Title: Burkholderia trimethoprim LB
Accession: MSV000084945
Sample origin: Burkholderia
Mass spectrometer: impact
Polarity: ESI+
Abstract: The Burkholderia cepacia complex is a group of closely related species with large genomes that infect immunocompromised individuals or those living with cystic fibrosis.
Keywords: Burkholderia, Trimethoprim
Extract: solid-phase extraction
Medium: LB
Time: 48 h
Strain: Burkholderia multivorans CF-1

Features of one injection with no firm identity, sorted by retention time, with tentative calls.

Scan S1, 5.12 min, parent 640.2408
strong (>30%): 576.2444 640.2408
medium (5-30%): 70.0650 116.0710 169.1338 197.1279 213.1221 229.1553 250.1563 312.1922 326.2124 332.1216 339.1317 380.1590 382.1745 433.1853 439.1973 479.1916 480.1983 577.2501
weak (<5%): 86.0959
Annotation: C29H39N5NaO8S+; most likely C29H39N5O8S as [M+Na]+. No structure assigned. A better scan would help confirm this. Estimated probability 0.90.
Peak assignments: 70.0650: C4H8N+; 86.0959: C5H12N+; 116.0710: C5H10NO2+; 169.1338: C9H17N2O+; 197.1279: C10H17N2O2+; 213.1221: C8H15N5O2+•; 250.1563: C16H21NNa+; 339.1317: C17H20N2NaO4+; 480.1983: C25H31NNaO7+; 640.2408: C29H39N5NaO8S+ (precursor)

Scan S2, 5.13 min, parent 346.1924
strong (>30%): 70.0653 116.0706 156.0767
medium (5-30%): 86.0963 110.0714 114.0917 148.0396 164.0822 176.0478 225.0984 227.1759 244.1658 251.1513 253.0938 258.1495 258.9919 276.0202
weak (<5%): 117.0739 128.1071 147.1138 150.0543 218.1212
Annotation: Fragments with one fitting formula: 156.0767 C6H10N3O2+, 116.0706 C5H10NO2+, 114.0917 C6H12NO+, 110.0714 C5H8N3+, 86.0963 C5H12N+, 70.0653 C4H8N+.

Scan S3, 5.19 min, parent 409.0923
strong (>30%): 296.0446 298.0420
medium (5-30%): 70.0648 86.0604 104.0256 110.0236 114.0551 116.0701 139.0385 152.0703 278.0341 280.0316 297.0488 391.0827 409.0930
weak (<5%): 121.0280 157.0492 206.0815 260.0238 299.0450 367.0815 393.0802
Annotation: C16H23Cl2N2O6+; most likely C16H22Cl2N2O6 as [M+H]+. No structure assigned. Estimated probability 0.90.
Ranked candidates for C16H22Cl2N2O6 [M+H]+: CC(=O)NC(C)C(=O)NC1C2CC(O)CC(O)=C2C(=O)OC1(C)C(Cl)Cl (in silico) (0.18); something else (0.82)
Peak assignments: 70.0648: C4H8N+; 86.0604: C4H8NO+; 104.0256: C4H7ClN+; 110.0236: C5H4NO2+; 114.0551: C5H8NO2+; 116.0701: C5H10NO2+; 139.0385: C7H7O3+; 152.0703: C8H10NO2+; 278.0341: C11H14Cl2NO3+; 296.0446: C11H16Cl2NO4+; 391.0827: C16H21Cl2N2O5+; 409.0930: C16H23Cl2N2O6+ (precursor)

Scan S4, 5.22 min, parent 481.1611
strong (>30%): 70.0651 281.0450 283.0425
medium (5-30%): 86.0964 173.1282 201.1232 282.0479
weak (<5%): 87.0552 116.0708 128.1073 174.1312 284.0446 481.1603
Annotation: Fragments with one fitting formula: 173.1282 C8H17N2O2+, 86.0964 C5H12N+, 70.0651 C4H8N+. Candidate ion formulas, none certain: C26H29N2O3S2+ 0.09.

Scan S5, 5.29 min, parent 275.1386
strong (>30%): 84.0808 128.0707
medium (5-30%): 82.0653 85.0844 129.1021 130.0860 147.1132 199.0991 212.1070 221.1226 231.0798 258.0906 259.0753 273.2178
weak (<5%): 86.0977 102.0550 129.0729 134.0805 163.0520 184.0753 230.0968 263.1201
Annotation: Ion formula probably C15H19N2O3+. Estimated probability 0.73.
Peak assignments: 82.0653: C5H8N+; 84.0808: C5H10N+; 128.0707: C6H10NO2+; 129.1021: C6H13N2O+; 130.0860: C6H12NO2+; 212.1070: C14H14NO+

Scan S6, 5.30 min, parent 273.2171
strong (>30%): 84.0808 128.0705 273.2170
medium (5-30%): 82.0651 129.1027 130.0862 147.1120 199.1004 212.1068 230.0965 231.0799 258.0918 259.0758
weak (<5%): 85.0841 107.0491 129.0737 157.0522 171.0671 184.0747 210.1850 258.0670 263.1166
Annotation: Tentatively Lys-C8:0, CCCCCCCC(=O)NC(CCCCN)C(=O)O (C14H28N2O3, [M+H]+). Likely class: Carboxylic acids and derivatives. Estimated probability 0.56.
Ranked candidates for C14H28N2O3 [M+H]+: Lys-C8:0, CCCCCCCC(=O)NC(CCCCN)C(=O)O (0.56); N(6)-(Octanoyl)lysine, CCCCCCCC(=O)NCCCCC(N)C(=O)O (0.10); something else (0.34)
Peak assignments: 82.0651: C5H8N+; 84.0808: C5H10N+; 128.0705: C6H10NO2+; 129.1027: C6H13N2O+; 130.0862: C6H12NO2+; 147.1120: C6H15N2O2+; 273.2170: C14H29N2O3+ (precursor)

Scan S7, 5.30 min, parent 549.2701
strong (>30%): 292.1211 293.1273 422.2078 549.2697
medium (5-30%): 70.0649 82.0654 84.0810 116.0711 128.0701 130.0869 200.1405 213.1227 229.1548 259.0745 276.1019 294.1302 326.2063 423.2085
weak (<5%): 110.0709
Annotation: Fragments with one fitting formula: 128.0701 C6H10NO2+, 84.0810 C5H10N+, 82.0654 C5H8N+, 70.0649 C4H8N+. Candidate ion formulas, none certain: C30H37N4O6+ 0.21.

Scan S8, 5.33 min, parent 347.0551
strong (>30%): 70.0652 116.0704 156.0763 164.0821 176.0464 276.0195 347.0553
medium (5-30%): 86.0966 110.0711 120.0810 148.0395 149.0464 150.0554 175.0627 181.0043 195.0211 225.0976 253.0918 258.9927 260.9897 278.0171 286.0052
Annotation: C14H17Cl2N2O4+; most likely C14H16Cl2N2O4 as [M+H]+. No structure assigned. A better scan would help confirm this. Estimated probability 0.72.
Ranked candidates for C14H16Cl2N2O4 [M+H]+: CC(N)C(=O)NC1c2cccc(O)c2C(=O)OC1(C)C(Cl)Cl (0.17); something else (0.83)
Peak assignments: 70.0652: C4H8N+; 86.0966: C5H12N+; 116.0704: C5H10NO2+; 120.0810: C8H10N+; 148.0395: C8H6NO2+; 149.0464: C8H7NO2+•; 150.0554: C8H8NO2+; 164.0821: C10H12O2+•; 175.0627: C7H12ClN2O+; 176.0464: C7H11ClNO2+; 181.0043: C9H6ClO2+; 195.0211: C10H8ClO2+; 258.9927: C11H9Cl2O3+; 276.0195: C11H12Cl2NO3+; 347.0553: C14H17Cl2N2O4+ (precursor)

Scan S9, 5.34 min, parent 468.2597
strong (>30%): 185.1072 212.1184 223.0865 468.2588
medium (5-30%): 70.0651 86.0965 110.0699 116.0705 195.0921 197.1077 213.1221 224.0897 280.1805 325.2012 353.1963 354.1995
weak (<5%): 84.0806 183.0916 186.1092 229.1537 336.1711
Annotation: Fragments with one fitting formula: 116.0705 C5H10NO2+, 86.0965 C5H12N+, 70.0651 C4H8N+.

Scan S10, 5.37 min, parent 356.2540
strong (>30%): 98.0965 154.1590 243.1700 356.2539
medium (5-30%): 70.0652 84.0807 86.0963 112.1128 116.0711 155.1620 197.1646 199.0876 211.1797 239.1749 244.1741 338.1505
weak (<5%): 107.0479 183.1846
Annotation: C18H34N3O4+; most likely C18H33N3O4 as [M+H]+. No structure assigned. Likely class: Carboxylic acids and derivatives. Estimated probability 0.79.
Peak assignments: 70.0652: C4H8N+; 84.0807: C5H10N+; 86.0963: C5H12N+; 98.0965: C6H12N+; 112.1128: C7H14N+; 116.0711: C5H10NO2+; 154.1590: C10H20N+; 183.1846: C11H23N2+; 197.1646: C11H21N2O+; 211.1797: C12H23N2O+; 239.1749: C13H23N2O2+; 243.1700: C12H23N2O3+; 356.2539: C18H34N3O4+ (precursor)

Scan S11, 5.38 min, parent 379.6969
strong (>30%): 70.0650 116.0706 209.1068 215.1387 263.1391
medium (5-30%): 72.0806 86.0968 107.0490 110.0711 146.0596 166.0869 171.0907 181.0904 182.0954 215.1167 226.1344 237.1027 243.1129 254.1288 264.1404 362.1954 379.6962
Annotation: Fragments with one fitting formula: 146.0596 C9H8NO+, 116.0706 C5H10NO2+, 110.0711 C5H8N3+, 107.0490 C7H7O+, 86.0968 C5H12N+, 72.0806 C4H10N+, 70.0650 C4H8N+.

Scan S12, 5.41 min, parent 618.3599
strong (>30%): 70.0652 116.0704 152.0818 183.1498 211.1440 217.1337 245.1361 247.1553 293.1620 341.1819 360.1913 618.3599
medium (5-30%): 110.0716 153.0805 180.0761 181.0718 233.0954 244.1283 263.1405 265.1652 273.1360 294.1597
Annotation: Fragments with one fitting formula: 152.0818 C7H10N3O+, 116.0704 C5H10NO2+, 110.0716 C5H8N3+, 70.0652 C4H8N+.

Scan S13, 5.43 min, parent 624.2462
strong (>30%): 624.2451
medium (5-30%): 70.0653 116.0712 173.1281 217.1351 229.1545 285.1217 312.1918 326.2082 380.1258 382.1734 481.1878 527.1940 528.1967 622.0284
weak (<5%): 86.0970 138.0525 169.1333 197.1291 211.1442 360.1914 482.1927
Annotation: C29H39N5NaO7S+; most likely C29H39N5O7S as [M+Na]+. No structure assigned. Estimated probability 0.99.
Ranked candidates for C29H39N5O7S [M+Na]+: CSCCC(NC(=O)C1CCC(=O)N1)C(=O)N1CCCC1C(=O)NC(Cc1ccccc1)C(=O)N1CCCC1C(=O)O (in silico) (0.17); something else (0.83)
Peak assignments: 70.0653: C4H8N+; 86.0970: C5H12N+; 116.0712: C5H10NO2+; 138.0525: C5H9NNaO2+; 169.1333: C9H17N2O+; 173.1281: C8H17N2O2+; 211.1442: C11H19N2O2+; 229.1545: C11H21N2O3+; 312.1918: C15H26N3O4+; 326.2082: C19H29NNaO2+; 481.1878: C23H30N4NaO4S+; 624.2451: C29H39N5NaO7S+ (precursor)

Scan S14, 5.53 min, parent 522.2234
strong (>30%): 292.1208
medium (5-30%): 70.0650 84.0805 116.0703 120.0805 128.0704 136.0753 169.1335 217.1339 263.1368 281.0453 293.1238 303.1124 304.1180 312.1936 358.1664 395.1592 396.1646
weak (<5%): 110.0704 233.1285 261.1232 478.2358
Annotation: Fragments with one fitting formula: 169.1335 C9H17N2O+, 136.0753 C8H10NO+, 128.0704 C6H10NO2+, 120.0805 C8H10N+, 116.0703 C5H10NO2+, 84.0805 C5H10N+, 70.0650 C4H8N+.

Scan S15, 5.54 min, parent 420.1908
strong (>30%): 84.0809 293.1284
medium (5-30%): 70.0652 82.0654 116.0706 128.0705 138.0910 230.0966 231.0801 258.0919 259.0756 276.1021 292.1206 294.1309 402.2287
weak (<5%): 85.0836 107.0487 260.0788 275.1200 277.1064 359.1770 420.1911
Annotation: C24H26N3O4+; most likely C24H25N3O4 as [M+H]+. No structure assigned. Estimated probability 0.89.
Peak assignments: 70.0652: C4H8N+; 82.0654: C5H8N+; 84.0809: C5H10N+; 116.0706: C5H10NO2+; 128.0705: C6H10NO2+; 138.0910: C8H12NO+; 230.0966: C17H12N+; 231.0801: C17H11O+; 258.0919: C18H12NO+; 259.0756: C18H11O2+; 276.1021: C18H14NO2+; 292.1206: C18H16N2O2+•; 293.1284: C18H17N2O2+; 420.1911: C24H26N3O4+ (precursor)

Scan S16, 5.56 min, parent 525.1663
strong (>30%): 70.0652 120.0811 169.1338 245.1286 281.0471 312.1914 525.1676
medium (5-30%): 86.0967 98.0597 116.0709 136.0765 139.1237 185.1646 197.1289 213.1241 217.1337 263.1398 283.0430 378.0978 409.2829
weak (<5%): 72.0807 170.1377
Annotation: Fragments with one fitting formula: 169.1338 C9H17N2O+, 120.0811 C8H10N+, 116.0709 C5H10NO2+, 98.0597 C5H8NO+, 86.0967 C5H12N+, 70.0652 C4H8N+.

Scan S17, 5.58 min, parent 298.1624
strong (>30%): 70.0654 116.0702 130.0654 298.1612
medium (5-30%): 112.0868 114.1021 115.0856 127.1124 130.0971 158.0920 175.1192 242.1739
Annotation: Fragments with one fitting formula: 130.0971 C5H12N3O+, 130.0654 C9H8N+, 116.0702 C5H10NO2+, 114.1021 C5H12N3+, 112.0868 C5H10N3+, 70.0654 C4H8N+.

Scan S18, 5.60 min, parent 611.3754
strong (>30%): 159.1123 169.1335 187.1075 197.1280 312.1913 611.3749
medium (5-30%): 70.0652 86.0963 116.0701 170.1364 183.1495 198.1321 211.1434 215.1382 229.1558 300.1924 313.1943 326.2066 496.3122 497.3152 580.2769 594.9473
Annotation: Tentatively CC(C)CC(NC(=O)C(NC(=O)C1CCCN1C(=O)C(N)CO)C(C)C)C(=O)NC(C(=O)N1CCCC1C(=O)O)C(C)C or a related isomer (C29H50N6O8, [M+H]+). Estimated probability 0.52.
Peak assignments: 70.0652: C4H8N+; 86.0963: C5H12N+; 116.0701: C5H10NO2+; 159.1123: C7H15N2O2+; 169.1335: C9H17N2O+; 183.1495: C10H19N2O+; 187.1075: C8H15N2O3+; 197.1280: C10H17N2O2+; 211.1434: C11H19N2O2+; 215.1382: C10H19N2O3+; 300.1924: C14H26N3O4+; 312.1913: C15H26N3O4+; 326.2066: C16H28N3O4+; 496.3122: C24H42N5O6+; 611.3749: C29H51N6O8+ (precursor)

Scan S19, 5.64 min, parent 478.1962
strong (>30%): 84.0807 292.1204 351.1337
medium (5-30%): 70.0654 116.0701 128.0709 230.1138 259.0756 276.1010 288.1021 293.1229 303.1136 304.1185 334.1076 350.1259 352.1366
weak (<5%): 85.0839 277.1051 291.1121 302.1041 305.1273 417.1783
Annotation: Fragments with one fitting formula: 128.0709 C6H10NO2+, 116.0701 C5H10NO2+, 84.0807 C5H10N+, 70.0654 C4H8N+.

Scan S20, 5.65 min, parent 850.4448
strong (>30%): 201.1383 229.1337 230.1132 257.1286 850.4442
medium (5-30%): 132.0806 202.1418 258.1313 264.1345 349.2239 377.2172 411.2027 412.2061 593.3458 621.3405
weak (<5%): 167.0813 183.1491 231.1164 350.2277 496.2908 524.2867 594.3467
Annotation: Ion formula probably C42H60N9O10+. Estimated probability 0.59.
Peak assignments: 132.0806: C9H10N+; 183.1491: C10H19N2O+; 201.1383: C13H17N2+; 229.1337: C14H17N2O+; 230.1132: C9H16N3O4+; 257.1286: C15H17N2O2+; 264.1345: C13H18N3O3+; 349.2239: C18H29N4O3+; 850.4442: C42H60N9O10+ (precursor)

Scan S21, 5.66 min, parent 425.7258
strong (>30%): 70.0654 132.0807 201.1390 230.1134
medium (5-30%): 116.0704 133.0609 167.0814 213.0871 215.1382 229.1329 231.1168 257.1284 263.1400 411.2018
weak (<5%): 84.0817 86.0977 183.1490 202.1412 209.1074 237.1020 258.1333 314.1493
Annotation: Fragments with one fitting formula: 167.0814 C8H11N2O2+, 132.0807 C9H10N+, 116.0704 C5H10NO2+, 70.0654 C4H8N+.

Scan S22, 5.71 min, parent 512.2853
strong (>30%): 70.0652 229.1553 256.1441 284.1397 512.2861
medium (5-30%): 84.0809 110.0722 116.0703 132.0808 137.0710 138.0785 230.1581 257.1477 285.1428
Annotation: C27H38N5O5+; most likely C27H37N5O5 as [M+H]+. No structure assigned. Estimated probability 0.71.
Peak assignments: 70.0652: C4H8N+; 84.0809: C5H10N+; 116.0703: C5H10NO2+; 132.0808: C9H10N+; 137.0710: C7H9N2O+; 138.0785: C7H10N2O+•; 229.1553: C11H21N2O3+; 256.1441: C15H18N3O+; 284.1397: C16H18N3O2+; 512.2861: C27H38N5O5+ (precursor)
